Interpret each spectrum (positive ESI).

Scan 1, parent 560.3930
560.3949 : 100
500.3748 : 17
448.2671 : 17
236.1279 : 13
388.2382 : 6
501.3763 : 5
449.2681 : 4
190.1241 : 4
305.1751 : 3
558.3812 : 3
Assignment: Ion C31H55NNaO6+, likely [M+Na]+ of C31H55NO6; structure open. (p = 0.81). It comes off at 9.7 min.
Peak assignments: m/z 190.1241 C12H16NO+ | m/z 448.2671 C23H39NNaO6+ (loss of C8H16) | m/z 560.3949 C31H55NNaO6+ precursor

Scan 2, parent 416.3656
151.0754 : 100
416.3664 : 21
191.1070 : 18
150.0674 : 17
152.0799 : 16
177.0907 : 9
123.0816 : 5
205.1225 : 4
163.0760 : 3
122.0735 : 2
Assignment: Formula candidates: C26H46N3O+, score 0.14. It comes off at 10.8 min.

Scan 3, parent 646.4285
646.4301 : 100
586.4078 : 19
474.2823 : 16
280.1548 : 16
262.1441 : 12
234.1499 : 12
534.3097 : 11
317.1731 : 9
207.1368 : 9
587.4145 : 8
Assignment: Ion C35H61NNaO8+, likely [M+Na]+ of C35H61NO8; structure open. A better scan would help confirm this. (p = 0.73). It comes off at 9.5 min.
Peak assignments: m/z 207.1368 C11H20NaO2+ | m/z 234.1499 C14H20NO2+ | m/z 262.1441 C15H20NO3+ | m/z 280.1548 C15H22NO4+ | m/z 317.1731 C17H26NaO4+ | m/z 474.2823 C25H41NNaO6+ (loss of C10H20O2) | m/z 586.4078 C33H57NNaO6+ (loss of C2H4O2) | m/z 587.4145 C33H58NNaO6+• | m/z 646.4301 C35H61NNaO8+ precursor

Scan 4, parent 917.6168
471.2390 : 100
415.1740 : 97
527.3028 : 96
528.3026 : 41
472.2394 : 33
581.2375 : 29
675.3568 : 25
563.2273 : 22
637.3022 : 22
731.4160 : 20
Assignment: Tentatively CC(C)(C)c1cc(CCC(=O)OCC(CO)(COC(=O)CCc2cc(C(C)(C)C)c(O)c(C(C)(C)C)c2)COC(=O)CCc2cc(C(C)(C)C)c(O)c(C(C)(C)C)c2)cc(C(C)(C)C)c1O (C56H84O10, [M+H]+). A better scan would help confirm this. (p = 0.60). It comes off at 10.1 min.
Peak assignments: m/z 415.1740 C23H27O7+ | m/z 471.2390 C27H35O7+ | m/z 527.3028 C31H43O7+ | m/z 563.2273 C32H35O9+ | m/z 581.2375 C32H37O10+ | m/z 637.3022 C36H45O10+ | m/z 675.3568 C40H51O9+ | m/z 731.4160 C44H59O9+ (loss of C12H26O)
Structure candidates for C56H84O10 [M+H]+, most likely first: CC(C)(C)c1cc(CCC(=O)OCC(CO)(COC(=O)CCc2cc(C(C)(C)C)c(O)c(C(C)(C)C)c2)COC(=O)CCc2cc(C(C)(C)C)c(O)c(C(C)(C)C)c2)cc(C(C)(C)C)c1O, p=0.60 | something else, p=0.40

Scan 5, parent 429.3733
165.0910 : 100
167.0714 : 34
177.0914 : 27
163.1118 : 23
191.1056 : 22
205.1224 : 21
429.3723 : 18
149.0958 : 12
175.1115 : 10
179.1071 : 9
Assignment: Ion formula probably C29H49O2+. (p = 0.58). It comes off at 10.6 min.
Peak assignments: m/z 149.0958 C10H13O+ | m/z 163.1118 C11H15O+ | m/z 165.0910 C10H13O2+ | m/z 175.1115 C12H15O+ | m/z 177.0914 C11H13O2+ | m/z 179.1071 C11H15O2+ | m/z 205.1224 C13H17O2+ | m/z 429.3723 C29H49O2+ precursor
Structure candidates, most likely first: Cc1c(C)c2c(c(C)c1O)C=CC(C)(CCCC(C)CCCC(C)CCCC(C)C)O2 as [M+H]+, p=0.30 | Tocopherylquinone, CC1=C(C)C(=O)C(CCC(C)(O)CCCC(C)CCCC(C)CCCC(C)C)=C(C)C1=O as [M+H-H2O]+, p=0.07 | something else, p=0.63

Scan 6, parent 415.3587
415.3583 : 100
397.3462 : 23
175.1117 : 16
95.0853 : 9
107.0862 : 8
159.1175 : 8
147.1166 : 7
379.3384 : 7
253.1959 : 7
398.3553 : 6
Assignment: The ion is C28H47O2+. Likely class: Steroids and steroid derivatives. A better scan would help confirm this. (p = 0.97). It comes off at 9.6 min.
Peak assignments: m/z 95.0853 C7H11+ | m/z 107.0862 C8H11+ | m/z 147.1166 C11H15+ | m/z 159.1175 C12H15+ | m/z 175.1117 C12H15O+ | m/z 379.3384 C28H43+ (loss of 2 H2O) | m/z 397.3462 C28H45O+ (loss of H2O) | m/z 398.3553 C28H46O+• | m/z 415.3583 C28H47O2+ precursor
Structure candidates for C28H46O2 [M+H]+, most likely first: CC(C)C(C)CCC(C)C1CCC2C3C(C=O)=C4CC(O)CCC4(C)C3CCC12C, p=0.26 | C=C1C(=CC=C2CCCC3(C)C2CCC3C(C)CCC(C)C(C)C)CC(O)CC1O, p=0.16 | 7-Ketocampesterol, CC(C)C(C)CCC(C)C1CCC2C3C(=O)C=C4CC(O)CCC4(C)C3CCC12C, p=0.08 | CC(CCCC(C)(C)C)C1CCC2C3C(=O)C=C4CC(O)CCC4(C)C3CCC12C, p=0.06 | something else, p=0.44

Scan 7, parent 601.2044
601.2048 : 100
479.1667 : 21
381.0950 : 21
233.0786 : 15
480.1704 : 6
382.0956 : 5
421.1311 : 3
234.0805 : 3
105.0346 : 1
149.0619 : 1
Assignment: Ion formula probably C32H34NaO10+. Likely class: Benzene and substituted derivatives. This ion alone may not settle the call. (p = 0.71). It comes off at 7.7 min.
Peak assignments: m/z 105.0346 C7H5O+ | m/z 233.0786 C11H14NaO4+ | m/z 381.0950 C19H18NaO7+ | m/z 421.1311 C24H21O7+ (loss of C8H13NaO3) | m/z 479.1667 C25H28NaO8+ (loss of C7H6O2) | m/z 601.2048 C32H34NaO10+ precursor

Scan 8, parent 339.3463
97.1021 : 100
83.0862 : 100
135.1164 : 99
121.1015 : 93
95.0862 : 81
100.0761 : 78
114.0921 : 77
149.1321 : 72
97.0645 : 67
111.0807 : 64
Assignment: Fragments with one fitting formula: 121.1015 C9H13+, 114.0921 C6H12NO+, 97.1021 C7H13+, 95.0862 C7H11+, 83.0862 C6H11+. It comes off at 9.7 min.

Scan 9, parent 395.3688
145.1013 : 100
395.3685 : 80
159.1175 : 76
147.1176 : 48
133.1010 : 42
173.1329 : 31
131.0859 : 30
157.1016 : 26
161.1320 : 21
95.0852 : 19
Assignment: Ion C29H47+, likely [M+H-2H2O]+ of C29H50O2; structure open. Likely class: Steroids and steroid derivatives. (p = 0.89). It comes off at 8.2 min.
Peak assignments: m/z 95.0852 C7H11+ | m/z 131.0859 C10H11+ | m/z 133.1010 C10H13+ | m/z 145.1013 C11H13+ | m/z 147.1176 C11H15+ | m/z 157.1016 C12H13+ | m/z 159.1175 C12H15+ | m/z 161.1320 C12H17+ | m/z 173.1329 C13H17+ | m/z 395.3685 C29H47+ precursor
Structure candidates for C29H50O2 [M+H-2H2O]+, most likely first: Ikshusterol, CCC(CCC(C)C1CCC2C3C(O)C=C4CC(O)CCC4(C)C3CCC12C)C(C)C, p=0.11 | something else, p=0.89

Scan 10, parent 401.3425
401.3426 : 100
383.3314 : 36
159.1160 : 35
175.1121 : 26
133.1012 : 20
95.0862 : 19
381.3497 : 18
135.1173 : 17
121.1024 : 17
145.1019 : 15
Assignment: Ion C27H45O2+, likely [M+H]+ of C27H44O2; structure open. (p = 0.85). It comes off at 9.4 min.
Peak assignments: m/z 95.0862 C7H11+ | m/z 121.1024 C9H13+ | m/z 133.1012 C10H13+ | m/z 135.1173 C10H15+ | m/z 145.1019 C11H13+ | m/z 175.1121 C12H15O+ | m/z 383.3314 C27H43O+ (loss of H2O) | m/z 401.3426 C27H45O2+ precursor
Structure candidates for C27H44O2 [M+H]+, most likely first: 7-Oxocholesterol, CC(C)CCCC(C)C1CCC2C3C(=O)C=C4CC(O)CCC4(C)C3CCC12C, p=0.39 | CC(CO)CCCC(C)C1CCC2C3=CC(=O)C4CCCCC4(C)C3CCC21C, p=0.11 | cholesta-5,7-dien-3beta,25-diol, CC(CCCC(C)(C)O)C1CCC2C3=CC=C4CC(O)CCC4(C)C3CCC21C, p=0.08 | CC(C)CCCC(C)C1CCC2C3C(C=O)=C4CC(O)CCC4(C)C3CCC12C, p=0.08 | CC(CO)CCCC(C)C1CCC2C3C(=O)C=C4CCCCC4(C)C3CCC12C, p=0.04 | something else, p=0.30

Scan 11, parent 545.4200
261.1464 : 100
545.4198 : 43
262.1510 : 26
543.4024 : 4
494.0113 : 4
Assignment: Ion C32H58NaO5+, likely [M+Na]+ of C32H58O5; structure open. (p = 0.88). It comes off at 10.3 min.
Peak assignments: m/z 261.1464 C14H22NaO3+ | m/z 545.4198 C32H58NaO5+ precursor
Structure candidates for C32H58O5 [M+Na]+, most likely first: CCCCCCCCCCCCCCCCCC(=O)OC1CCC(C)C23OC(C)C(CC(O)C12C)C3O (in silico), p=0.04 | CCCCCCCCCCCCCCCCCC(=O)OC1CCC(O)C2CC(=O)OC(C)CCCCC12 (in silico), p=0.03 | CCCCCCCCCCCCCCCCCOC1OC2OC3(C)CCC4C(C)CCC(C1C)C24OO3 (in silico), p=0.03 | something else, p=0.90

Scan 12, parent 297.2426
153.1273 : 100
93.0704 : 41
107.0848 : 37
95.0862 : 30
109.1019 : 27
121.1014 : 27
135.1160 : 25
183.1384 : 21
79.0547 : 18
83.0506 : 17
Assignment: The ion is C18H33O3+. (p = 1.00). It comes off at 7.6 min.
Peak assignments: m/z 79.0547 C6H7+ | m/z 93.0704 C7H9+ | m/z 95.0862 C7H11+ | m/z 107.0848 C8H11+ (loss of C10H22O3) | m/z 109.1019 C8H13+ (loss of C10H20O3) | m/z 121.1014 C9H13+ (loss of C9H20O3) | m/z 153.1273 C10H17O+ (loss of C8H16O2) | m/z 183.1384 C11H19O2+ (loss of C7H14O)

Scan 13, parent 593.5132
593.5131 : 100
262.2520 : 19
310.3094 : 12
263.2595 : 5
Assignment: The ion is C35H70NaO5+. This ion alone may not settle the call. It comes off at 12.3 min.

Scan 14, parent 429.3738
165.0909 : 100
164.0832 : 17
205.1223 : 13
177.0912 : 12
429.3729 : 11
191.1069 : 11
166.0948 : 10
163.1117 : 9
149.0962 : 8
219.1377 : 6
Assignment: Ion C29H49O2+, likely [M+H]+ of C29H48O2; structure open. Likely class: Prenol lipids. (p = 0.74). It comes off at 11.0 min.
Peak assignments: m/z 149.0962 C10H13O+ | m/z 163.1117 C11H15O+ | m/z 164.0832 C10H12O2+• | m/z 165.0909 C10H13O2+ | m/z 177.0912 C11H13O2+ | m/z 191.1069 C12H15O2+ | m/z 205.1223 C13H17O2+ | m/z 219.1377 C14H19O2+ | m/z 429.3729 C29H49O2+ precursor
Structure candidates for C29H48O2 [M+H]+, most likely first: C=C(C)CCCC(C)CCCC(C)CCCC1(C)CCc2c(C)c(O)c(C)c(C)c2O1, p=0.30 | C=C(C)C(CCC(C)CCCC(C)C)CCC1(C)CCc2c(C)c(O)c(C)c(C)c2O1, p=0.03 | something else, p=0.67

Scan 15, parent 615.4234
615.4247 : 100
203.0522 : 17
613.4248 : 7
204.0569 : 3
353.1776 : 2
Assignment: Ion formula probably C35H60NaO7+. Likely class: Steroids and steroid derivatives. (p = 0.61). It comes off at 8.6 min.
Peak assignments: m/z 203.0522 C6H12NaO6+ | m/z 615.4247 C35H60NaO7+ precursor
Structure candidates for C35H60O7 [M+Na]+, most likely first: CCC(CCC(C)C1CCC2C3C(O)C=C4CC(OC5OC(CO)C(O)C(O)C5O)CCC4(C)C3CCC12C)C(C)C, p=0.12 | something else, p=0.88

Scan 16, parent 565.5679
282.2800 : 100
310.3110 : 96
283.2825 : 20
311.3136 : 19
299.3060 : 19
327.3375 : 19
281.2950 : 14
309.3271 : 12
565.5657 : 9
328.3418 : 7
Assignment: Likely N-[2-(hexadecanoylamino)ethyl]octadecanamide, CCCCCCCCCCCCCCCCCC(=O)NCCNC(=O)CCCCCCCCCCCCCCC or a close isomer (C36H72N2O2, [M+H]+). Likely class: Fatty Acyls. (p = 0.73). It comes off at 12.8 min.
Peak assignments: m/z 281.2950 C18H37N2+ | m/z 282.2800 C18H36NO+ | m/z 299.3060 C18H39N2O+ | m/z 309.3271 C20H41N2+ | m/z 310.3110 C20H40NO+ | m/z 327.3375 C20H43N2O+ | m/z 565.5657 C36H73N2O2+ precursor
Structure candidates for C36H72N2O2 [M+H]+, most likely first: N-[2-(hexadecanoylamino)ethyl]octadecanamide, CCCCCCCCCCCCCCCCCC(=O)NCCNC(=O)CCCCCCCCCCCCCCC, p=0.73 | something else, p=0.27

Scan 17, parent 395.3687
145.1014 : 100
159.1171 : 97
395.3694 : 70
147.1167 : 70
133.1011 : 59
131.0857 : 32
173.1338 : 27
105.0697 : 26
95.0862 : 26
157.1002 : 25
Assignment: Ion formula probably C29H47+. Likely class: Steroids and steroid derivatives. (p = 0.88). It comes off at 9.7 min.
Peak assignments: m/z 95.0862 C7H11+ | m/z 105.0697 C8H9+ | m/z 131.0857 C10H11+ | m/z 133.1011 C10H13+ | m/z 145.1014 C11H13+ | m/z 147.1167 C11H15+ | m/z 159.1171 C12H15+ | m/z 173.1338 C13H17+ | m/z 395.3694 C29H47+ precursor
Structure candidates, most likely first: Ikshusterol, CCC(CCC(C)C1CCC2C3C(O)C=C4CC(O)CCC4(C)C3CCC12C)C(C)C as [M+H-2H2O]+, p=0.19 | Stigmast-4-ene-3,6-diol, CCC(CCC(C)C1CCC2C3CC(O)C4=CC(O)CCC4(C)C3CCC12C)C(C)C as [M+H-2H2O]+, p=0.04 | CCC(CCC(C)C1CCC2C3C=CC4=CC=CCC4(C)C3CCC12C)C(C)C as [M+H]+, p=0.04 | something else, p=0.73

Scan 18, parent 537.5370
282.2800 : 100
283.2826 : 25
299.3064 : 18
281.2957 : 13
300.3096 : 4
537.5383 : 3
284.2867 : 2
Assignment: [M+H]+ of C34H68N2O2; a weak lead is N-[2-(hexadecanoylamino)ethyl]hexadecanamide, CCCCCCCCCCCCCCCC(=O)NCCNC(=O)CCCCCCCCCCCCCCC or something close to it. (p = 0.68). It comes off at 11.8 min.
Peak assignments: m/z 281.2957 C18H37N2+ | m/z 282.2800 C18H36NO+ | m/z 299.3064 C18H39N2O+ | m/z 537.5383 C34H69N2O2+ precursor
Structure candidates for C34H68N2O2 [M+H]+, most likely first: N-[2-(hexadecanoylamino)ethyl]hexadecanamide, CCCCCCCCCCCCCCCC(=O)NCCNC(=O)CCCCCCCCCCCCCCC, p=0.68 | something else, p=0.32

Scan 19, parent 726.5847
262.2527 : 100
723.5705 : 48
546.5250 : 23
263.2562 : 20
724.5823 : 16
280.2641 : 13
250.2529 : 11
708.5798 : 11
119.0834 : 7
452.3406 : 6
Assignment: A weak lead: HexCer 36:2;O2, C42H79NO8, [M+H]+. (p = 0.62). It comes off at 10.7 min.
Peak assignments: m/z 250.2529 C17H32N+ | m/z 262.2527 C18H32N+ | m/z 280.2641 C18H34NO+ | m/z 452.3406 C26H46NO5+ | m/z 546.5250 C36H68NO2+ (loss of C6H12O6) | m/z 708.5798 C42H78NO7+ (loss of H2O)

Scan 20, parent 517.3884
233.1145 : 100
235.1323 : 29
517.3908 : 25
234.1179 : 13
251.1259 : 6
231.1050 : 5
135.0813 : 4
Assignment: Ion C30H54NaO5+, likely [M+Na]+ of C30H54O5; structure open. (p = 0.88). It comes off at 10.2 min.
Peak assignments: m/z 135.0813 C9H11O+ | m/z 233.1145 C12H18NaO3+ | m/z 251.1259 C12H20NaO4+ | m/z 517.3908 C30H54NaO5+ precursor

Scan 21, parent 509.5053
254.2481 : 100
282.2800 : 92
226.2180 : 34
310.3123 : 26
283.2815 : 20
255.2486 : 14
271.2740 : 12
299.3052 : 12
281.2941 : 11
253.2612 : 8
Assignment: [M+H]+ of C32H64N2O2; a weak lead is N-[2-(tetradecanoylamino)ethyl]hexadecanamide, CCCCCCCCCCCCCCCC(=O)NCCNC(=O)CCCCCCCCCCCCC or something close to it. Likely class: Fatty Acyls. (p = 0.50). It comes off at 11.1 min.
Peak assignments: m/z 226.2180 C14H28NO+ | m/z 254.2481 C16H32NO+ | m/z 271.2740 C16H35N2O+ | m/z 281.2941 C18H37N2+ | m/z 282.2800 C18H36NO+ | m/z 299.3052 C18H39N2O+ | m/z 310.3123 C20H40NO+ (loss of C12H25NO)
Structure candidates for C32H64N2O2 [M+H]+, most likely first: N-[2-(tetradecanoylamino)ethyl]hexadecanamide, CCCCCCCCCCCCCCCC(=O)NCCNC(=O)CCCCCCCCCCCCC, p=0.50 | something else, p=0.50

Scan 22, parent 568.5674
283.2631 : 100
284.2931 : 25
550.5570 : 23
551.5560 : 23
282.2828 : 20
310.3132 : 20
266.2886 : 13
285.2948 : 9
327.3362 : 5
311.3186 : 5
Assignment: Probably Cer 36:0;O2, C36H73NO3, as [M+H]+. A better scan would help confirm this. (p = 0.83). It comes off at 12.4 min.
Peak assignments: m/z 283.2631 C18H35O2+ | m/z 310.3132 C20H40NO+ | m/z 550.5570 C36H72NO2+ (loss of H2O)

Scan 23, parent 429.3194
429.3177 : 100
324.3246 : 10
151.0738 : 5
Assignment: Ion formula probably C22H46NaO6+. A better scan would help confirm this. It comes off at 7.6 min.

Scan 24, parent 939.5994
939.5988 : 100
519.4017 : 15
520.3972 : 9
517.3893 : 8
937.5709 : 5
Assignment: Tentatively CC(C)(C)c1cc(CCC(=O)OCC(CO)(COC(=O)CCc2cc(C(C)(C)C)c(O)c(C(C)(C)C)c2)COC(=O)CCc2cc(C(C)(C)C)c(O)c(C(C)(C)C)c2)cc(C(C)(C)C)c1O (C56H84O10, [M+Na]+). This ion alone may not settle the call. (p = 0.52). It comes off at 10.1 min.

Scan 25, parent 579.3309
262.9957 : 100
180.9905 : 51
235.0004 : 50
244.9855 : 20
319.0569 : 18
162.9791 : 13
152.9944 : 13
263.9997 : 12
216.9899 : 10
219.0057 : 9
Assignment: Ion formula probably C28H52O10P+. (p = 0.67). It comes off at 8.7 min.
Peak assignments: m/z 152.9944 C3H6O5P+ | m/z 162.9791 C4H4O5P+ | m/z 180.9905 C4H6O6P+ | m/z 216.9899 C7H6O6P+ | m/z 219.0057 C7H8O6P+ | m/z 235.0004 C7H8O7P+ | m/z 244.9855 C8H6O7P+ | m/z 262.9957 C8H8O8P+

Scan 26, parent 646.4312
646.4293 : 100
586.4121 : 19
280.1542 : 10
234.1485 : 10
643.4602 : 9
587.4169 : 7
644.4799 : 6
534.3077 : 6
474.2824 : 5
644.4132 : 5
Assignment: Ion C35H61NNaO8+, likely [M+Na]+ of C35H61NO8; structure open. A better scan would help confirm this. (p = 0.74). It comes off at 9.6 min.
Peak assignments: m/z 474.2824 C25H41NNaO6+ (loss of C10H20O2) | m/z 534.3077 C27H45NNaO8+ (loss of C8H16) | m/z 646.4293 C35H61NNaO8+ precursor

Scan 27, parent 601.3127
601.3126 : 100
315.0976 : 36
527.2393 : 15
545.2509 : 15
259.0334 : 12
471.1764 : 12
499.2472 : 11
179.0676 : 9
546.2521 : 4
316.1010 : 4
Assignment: Ion C28H51NaO10P+, likely [M+Na]+ of C28H51O10P; structure open. (p = 0.85). It comes off at 8.7 min.
Peak assignments: m/z 179.0676 C8H12NaO3+ | m/z 259.0334 C8H13NaO6P+ | m/z 315.0976 C12H21NaO6P+ | m/z 471.1764 C20H33NaO9P+ (loss of C8H18O) | m/z 527.2393 C24H41NaO9P+ (loss of C4H10O) | m/z 545.2509 C24H43NaO10P+ (loss of C4H8) | m/z 601.3126 C28H51NaO10P+ precursor

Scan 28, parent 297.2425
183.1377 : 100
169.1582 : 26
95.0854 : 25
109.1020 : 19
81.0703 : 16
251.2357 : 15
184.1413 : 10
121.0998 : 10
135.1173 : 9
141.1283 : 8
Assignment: Ion C18H33O3+, likely [M+H]+ of C18H32O3; structure open. (p = 0.86). It comes off at 7.5 min.
Peak assignments: m/z 81.0703 C6H9+ | m/z 95.0854 C7H11+ | m/z 109.1020 C8H13+ (loss of C10H20O3) | m/z 135.1173 C10H15+ (loss of C8H18O3) | m/z 141.1283 C9H17O+ (loss of C9H16O2) | m/z 169.1582 C11H21O+ (loss of C7H12O2) | m/z 183.1377 C11H19O2+ (loss of C7H14O)

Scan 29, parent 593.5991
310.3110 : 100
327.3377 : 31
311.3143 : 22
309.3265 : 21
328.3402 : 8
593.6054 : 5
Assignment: Likely CCCCCCCCCCCCCCCCCC(=O)NCCNC(=O)CCCCCCCCCCCCCCCCC or a close isomer (C38H76N2O2, [M+H]+). Likely class: Fatty Acyls. (p = 0.75). It comes off at 11.4 min.
Peak assignments: m/z 309.3265 C20H41N2+ | m/z 310.3110 C20H40NO+ | m/z 327.3377 C20H43N2O+ | m/z 593.6054 C38H77N2O2+ precursor
Structure candidates for C38H76N2O2 [M+H]+, most likely first: CCCCCCCCCCCCCCCCCC(=O)NCCNC(=O)CCCCCCCCCCCCCCCCC, p=0.75 | something else, p=0.25

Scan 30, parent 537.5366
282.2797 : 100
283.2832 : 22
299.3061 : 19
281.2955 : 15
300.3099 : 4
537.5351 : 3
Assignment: [M+H]+ of C34H68N2O2; a weak lead is N-[2-(hexadecanoylamino)ethyl]hexadecanamide, CCCCCCCCCCCCCCCC(=O)NCCNC(=O)CCCCCCCCCCCCCCC or something close to it. Likely class: Fatty Acyls. (p = 0.68). It comes off at 11.8 min.
Peak assignments: m/z 281.2955 C18H37N2+ | m/z 282.2797 C18H36NO+ | m/z 299.3061 C18H39N2O+ | m/z 537.5351 C34H69N2O2+ precursor
Structure candidates for C34H68N2O2 [M+H]+, most likely first: N-[2-(hexadecanoylamino)ethyl]hexadecanamide, CCCCCCCCCCCCCCCC(=O)NCCNC(=O)CCCCCCCCCCCCCCC, p=0.68 | something else, p=0.32

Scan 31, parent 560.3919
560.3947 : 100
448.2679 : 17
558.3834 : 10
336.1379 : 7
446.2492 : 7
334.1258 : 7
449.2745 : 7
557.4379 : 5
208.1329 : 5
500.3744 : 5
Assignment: Ion C31H55NNaO6+, likely [M+Na]+ of C31H55NO6; structure open. A better scan would help confirm this. (p = 0.77). It comes off at 9.6 min.
Peak assignments: m/z 208.1329 C12H18NO2+ | m/z 334.1258 C15H21NNaO6+ | m/z 448.2679 C23H39NNaO6+ (loss of C8H16) | m/z 449.2745 C23H40NNaO6+• | m/z 560.3947 C31H55NNaO6+ precursor

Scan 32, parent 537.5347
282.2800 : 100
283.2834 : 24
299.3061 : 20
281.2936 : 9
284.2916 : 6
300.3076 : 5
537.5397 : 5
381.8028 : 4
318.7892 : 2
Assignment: [M+H]+ of C34H68N2O2; a weak lead is N-[2-(hexadecanoylamino)ethyl]hexadecanamide, CCCCCCCCCCCCCCCC(=O)NCCNC(=O)CCCCCCCCCCCCCCC or something close to it. A better scan would help confirm this. (p = 0.53). It comes off at 11.8 min.
Peak assignments: m/z 282.2800 C18H36NO+ | m/z 299.3061 C18H39N2O+ | m/z 537.5397 C34H69N2O2+ precursor
Structure candidates for C34H68N2O2 [M+H]+, most likely first: N-[2-(hexadecanoylamino)ethyl]hexadecanamide, CCCCCCCCCCCCCCCC(=O)NCCNC(=O)CCCCCCCCCCCCCCC, p=0.53 | something else, p=0.47

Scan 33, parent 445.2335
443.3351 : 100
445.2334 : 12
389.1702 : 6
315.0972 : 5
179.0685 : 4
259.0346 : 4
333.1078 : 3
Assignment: Ion formula probably C20H39NaO7P+. Some main peaks are unassigned, so the spectrum may be mixed. It comes off at 7.9 min.

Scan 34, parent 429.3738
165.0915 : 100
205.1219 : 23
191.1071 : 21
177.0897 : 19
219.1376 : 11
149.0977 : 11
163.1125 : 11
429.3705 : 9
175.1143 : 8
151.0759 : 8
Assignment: Ion formula probably C29H49O2+. (p = 0.58). It comes off at 10.5 min.
Peak assignments: m/z 151.0759 C9H11O2+ | m/z 163.1125 C11H15O+ | m/z 165.0915 C10H13O2+ | m/z 191.1071 C12H15O2+ | m/z 205.1219 C13H17O2+ | m/z 219.1376 C14H19O2+ | m/z 429.3705 C29H49O2+ precursor
Structure candidates, most likely first: Cc1c(C)c2c(c(C)c1O)C=CC(C)(CCCC(C)CCCC(C)CCCC(C)C)O2 as [M+H]+, p=0.30 | Tocopherylquinone, CC1=C(C)C(=O)C(CCC(C)(O)CCCC(C)CCCC(C)CCCC(C)C)=C(C)C1=O as [M+H-H2O]+, p=0.07 | something else, p=0.63

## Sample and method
Source: Homo sapiens
Acquired on: maXis
Preparation in this study: Standard methanol extraction of feces; C18 reversed-phase UHPLC; Bruker maXis Impact Q-TOF, positive mode LC-MS/MS.
Study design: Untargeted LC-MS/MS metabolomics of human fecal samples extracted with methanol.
Material: feces
Method: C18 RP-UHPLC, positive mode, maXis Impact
Extract: methanol
Project: DDW fecal samples
